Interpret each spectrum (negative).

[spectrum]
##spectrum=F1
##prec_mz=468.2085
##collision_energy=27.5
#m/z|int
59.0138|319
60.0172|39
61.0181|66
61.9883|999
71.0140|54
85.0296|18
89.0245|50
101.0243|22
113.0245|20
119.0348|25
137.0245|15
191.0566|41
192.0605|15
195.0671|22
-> Low-mass fragments fit 71.0140 C3H3O2-, 59.0138 C2H3O2-. No confident formula. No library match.

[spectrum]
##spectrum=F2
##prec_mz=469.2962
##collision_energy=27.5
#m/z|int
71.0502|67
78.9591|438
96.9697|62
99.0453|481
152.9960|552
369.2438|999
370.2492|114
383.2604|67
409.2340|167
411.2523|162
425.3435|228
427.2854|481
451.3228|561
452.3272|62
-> Best ion formula, uncertain: C29H41O5-.

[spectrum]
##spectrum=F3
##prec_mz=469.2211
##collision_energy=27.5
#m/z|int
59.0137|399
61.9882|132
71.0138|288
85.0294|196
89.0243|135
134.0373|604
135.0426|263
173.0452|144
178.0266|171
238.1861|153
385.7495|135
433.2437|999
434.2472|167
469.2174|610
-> Low-mass fragments fit 89.0243 C3H5O3-, 85.0294 C4H5O2-, 71.0138 C3H3O2-, 59.0137 C2H3O2-. No confident formula. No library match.

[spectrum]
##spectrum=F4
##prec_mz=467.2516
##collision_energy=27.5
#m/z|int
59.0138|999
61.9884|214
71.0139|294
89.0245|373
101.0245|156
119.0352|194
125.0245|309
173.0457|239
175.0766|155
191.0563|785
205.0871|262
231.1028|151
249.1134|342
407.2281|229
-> Low-mass fragments fit 173.0457 C7H9O5-, 125.0245 C6H5O3-, 119.0352 C4H7O4-, 101.0245 C4H5O3-, 89.0245 C3H5O3-, 71.0139 C3H3O2-, 59.0138 C2H3O2-. Ranked ion formulas (unconfirmed): C22H35N4O7-, score 0.25. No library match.

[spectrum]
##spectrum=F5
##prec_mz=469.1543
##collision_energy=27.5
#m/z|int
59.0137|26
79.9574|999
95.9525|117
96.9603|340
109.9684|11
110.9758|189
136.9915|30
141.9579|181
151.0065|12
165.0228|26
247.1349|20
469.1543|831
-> Ranked ion formulas (unconfirmed): C22H29O9S-, score 0.76. If right, neutral C22H30O9S, [M-H]-. Assuming C22H29O9S-: fragment formulas: 110.9758 CH3O4S-, 96.9603 HO4S-. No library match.

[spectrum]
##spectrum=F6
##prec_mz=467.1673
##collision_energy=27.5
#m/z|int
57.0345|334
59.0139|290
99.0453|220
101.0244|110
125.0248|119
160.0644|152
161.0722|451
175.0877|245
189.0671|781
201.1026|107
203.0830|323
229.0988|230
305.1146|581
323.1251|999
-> Best ion formula, uncertain: C21H27N2O10-.
Peaks:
57.0345: C3H5O-
59.0139: C2H3O2-
99.0453: C5H7O2-
101.0244: C4H5O3-
125.0248: C6H5O3-
160.0644: C9H8N2O-•
161.0722: C9H9N2O-
175.0877: C10H11N2O-
189.0671: C10H9N2O2-
203.0830: C11H11N2O2-
229.0988: C13H13N2O2-
305.1146: C15H17N2O5-
323.1251: C15H19N2O6-

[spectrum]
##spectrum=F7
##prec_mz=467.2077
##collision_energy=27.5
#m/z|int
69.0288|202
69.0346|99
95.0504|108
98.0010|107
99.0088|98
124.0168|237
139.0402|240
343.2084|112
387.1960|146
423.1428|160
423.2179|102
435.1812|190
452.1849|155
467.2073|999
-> Best ion formula, uncertain: C27H31O7-.
Peaks:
69.0346: C4H5O-
95.0504: C6H7O-
98.0010: C4H2O3-•
99.0088: C4H3O3-
124.0168: C6H4O3-•
139.0402: C7H7O3-
343.2084: C25H27O-
423.2179: C26H31O5- (CO2 lost)
435.1812: C26H27O6- (CH4O lost)
452.1849: C26H28O7-•
467.2073: C27H31O7- (precursor)

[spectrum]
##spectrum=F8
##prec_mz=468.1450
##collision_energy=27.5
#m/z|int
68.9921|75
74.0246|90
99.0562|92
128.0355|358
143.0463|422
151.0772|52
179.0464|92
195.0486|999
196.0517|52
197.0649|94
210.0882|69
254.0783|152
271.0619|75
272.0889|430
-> Best ion formula, uncertain: C20H26N3O8S-. Likely class: Carboxylic acids and derivatives.
Peaks:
74.0246: C2H4NO2-
99.0562: C4H7N2O-
128.0355: C5H6NO3-
143.0463: C5H7N2O3-
151.0772: C9H11O2-
179.0464: C8H7N2O3-
195.0486: C10H11O2S-
197.0649: C10H13O2S-
210.0882: C9H12N3O3-
254.0783: C10H12N3O5-
272.0889: C10H14N3O6-

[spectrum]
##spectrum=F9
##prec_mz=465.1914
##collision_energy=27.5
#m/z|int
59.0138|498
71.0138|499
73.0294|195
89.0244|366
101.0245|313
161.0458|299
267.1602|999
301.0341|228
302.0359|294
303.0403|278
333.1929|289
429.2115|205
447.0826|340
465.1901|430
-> Low-mass fragments fit 161.0458 C6H9O5-, 101.0245 C4H5O3-, 89.0244 C3H5O3-, 73.0294 C3H5O2-, 71.0138 C3H3O2-, 59.0138 C2H3O2-. No confident formula. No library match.

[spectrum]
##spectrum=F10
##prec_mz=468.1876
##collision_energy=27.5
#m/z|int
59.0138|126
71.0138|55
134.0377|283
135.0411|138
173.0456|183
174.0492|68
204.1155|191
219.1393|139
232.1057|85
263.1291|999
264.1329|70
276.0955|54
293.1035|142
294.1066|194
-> Best ion formula, uncertain: C22H30NO10-.
Peaks:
59.0138: C2H3O2-
71.0138: C3H3O2-
134.0377: C8H6O2-•
173.0456: C7H9O5-
204.1155: C13H16O2-•
219.1393: C14H19O2-
263.1291: C15H19O4-
293.1035: C15H17O6-

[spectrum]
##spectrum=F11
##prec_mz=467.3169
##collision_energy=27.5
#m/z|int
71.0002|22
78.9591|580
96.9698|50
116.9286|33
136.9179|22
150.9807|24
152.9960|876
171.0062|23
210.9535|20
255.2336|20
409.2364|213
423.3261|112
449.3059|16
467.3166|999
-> Best ion formula, uncertain: C30H43O4-. Much of the strong signal is not assigned to this ion.

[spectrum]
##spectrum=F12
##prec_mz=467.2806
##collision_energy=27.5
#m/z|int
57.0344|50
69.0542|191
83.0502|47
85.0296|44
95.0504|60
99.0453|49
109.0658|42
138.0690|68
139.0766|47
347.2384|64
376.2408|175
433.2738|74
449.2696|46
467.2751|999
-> Losses from the precursor: H2O to 449.2696. Low-mass fragments fit 109.0658 C7H9O-, 99.0453 C5H7O2-, 95.0504 C6H7O-, 85.0296 C4H5O2-, 83.0502 C5H7O-, 57.0344 C3H5O-. No confident formula. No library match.

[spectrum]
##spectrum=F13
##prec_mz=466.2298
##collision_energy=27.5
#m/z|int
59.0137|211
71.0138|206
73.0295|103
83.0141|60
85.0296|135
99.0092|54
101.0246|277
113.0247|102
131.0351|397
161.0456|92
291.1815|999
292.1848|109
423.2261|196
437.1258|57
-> Best ion formula, uncertain: C20H36NO11-.
Peaks:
59.0137: C2H3O2-
71.0138: C3H3O2-
73.0295: C3H5O2-
83.0141: C4H3O2-
85.0296: C4H5O2-
99.0092: C4H3O3-
101.0246: C4H5O3-
113.0247: C5H5O3-
131.0351: C5H7O4-
161.0456: C6H9O5-
291.1815: C14H27O6-

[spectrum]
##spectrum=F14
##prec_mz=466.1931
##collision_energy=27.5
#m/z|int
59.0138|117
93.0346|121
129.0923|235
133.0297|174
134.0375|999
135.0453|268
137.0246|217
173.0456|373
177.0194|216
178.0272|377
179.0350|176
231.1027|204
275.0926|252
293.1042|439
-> Low-mass fragments fit 129.0923 C7H13O2-, 93.0346 C6H5O-, 59.0138 C2H3O2-. No confident formula. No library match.

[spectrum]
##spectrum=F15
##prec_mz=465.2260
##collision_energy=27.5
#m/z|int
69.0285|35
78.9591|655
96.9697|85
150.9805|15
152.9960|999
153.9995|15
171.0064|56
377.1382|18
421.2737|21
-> Likely the lipid LPA 18:2;O2 (C21H39O9P, [M-H]-).
Peaks:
78.9591: O3P-
96.9697: H2O4P-
152.9960: C3H6O5P-
171.0064: C3H8O6P-

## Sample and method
Species named by the depositors: Schisandra chinensis
Mass spectrometer: Q Exactive
Project: Reference metabolome of Schisandra chinensis, several tissues, redundant spectra removed
